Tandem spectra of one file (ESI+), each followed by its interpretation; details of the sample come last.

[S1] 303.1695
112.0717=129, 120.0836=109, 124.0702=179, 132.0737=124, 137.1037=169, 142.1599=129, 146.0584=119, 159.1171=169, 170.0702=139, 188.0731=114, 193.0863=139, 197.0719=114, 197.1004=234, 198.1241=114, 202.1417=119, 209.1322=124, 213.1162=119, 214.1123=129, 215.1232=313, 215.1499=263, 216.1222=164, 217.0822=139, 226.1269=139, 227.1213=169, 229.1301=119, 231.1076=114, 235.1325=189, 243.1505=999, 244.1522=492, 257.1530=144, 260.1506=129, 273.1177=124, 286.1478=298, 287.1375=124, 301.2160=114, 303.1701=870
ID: Ion formula probably C17H23N2O3+. Much of the strong signal is not assigned to this ion. Retention 194 s.

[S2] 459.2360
81.0337=999 <C5H5O+>, 95.0500=91, 123.0436=57 <C7H7O2+>, 137.0652=55, 143.0844=88 <C11H11+>, 157.1009=62 <C12H13+>, 159.1140=67, 171.1206=53, 172.0818=61, 173.0998=92, 177.0904=63 <C11H13O2+>, 197.0966=55 <C14H13O+>, 215.1069=258 <C14H15O2+>, 229.1223=56 <C15H17O2+>, 251.1390=59, 271.1302=62 <C17H19O3+>, 271.1689=92 <C18H23O2+>, 301.1405=108 <C18H21O4+>, 307.1843=63, 323.1555=63, 336.1719=65, 347.1922=75, 353.2130=235, 354.2178=68, 363.1950=73 <C24H27O3+>, 365.1792=89, 381.2063=264 <C24H29O4+>, 382.2102=174 <C24H30O4+•>, 383.1866=111, 399.2130=81 <C24H31O5+>, 405.2049=73 <C26H29O4+>, 423.2146=150 <C26H31O5+>, 424.2141=71, 441.2277=608 <C26H33O6+>, 442.2325=66, 459.2395=56 <C26H35O7+ (precursor)>
ID: Likely formula C26H34O7 ([M+H]+, ion C26H35O7+). Retention 196 s.

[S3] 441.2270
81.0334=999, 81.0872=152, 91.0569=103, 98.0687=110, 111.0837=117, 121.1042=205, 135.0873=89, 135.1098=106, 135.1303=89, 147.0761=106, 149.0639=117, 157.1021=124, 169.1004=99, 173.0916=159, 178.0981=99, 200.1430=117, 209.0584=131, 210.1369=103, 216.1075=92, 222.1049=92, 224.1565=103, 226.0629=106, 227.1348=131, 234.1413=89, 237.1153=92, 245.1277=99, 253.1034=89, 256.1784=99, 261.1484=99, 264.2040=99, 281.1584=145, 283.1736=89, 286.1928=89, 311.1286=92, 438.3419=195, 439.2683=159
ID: Composition C26H33O6+; not identified further. Another ion of the same compound would help confirm this. Much of the strong signal is not assigned to this ion. Retention 194 s.

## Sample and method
Instrument: maXis
Sample metadata: method: reverse phase C18, ESI positive, maXis II; run type: blank
Project: twin study
MassIVE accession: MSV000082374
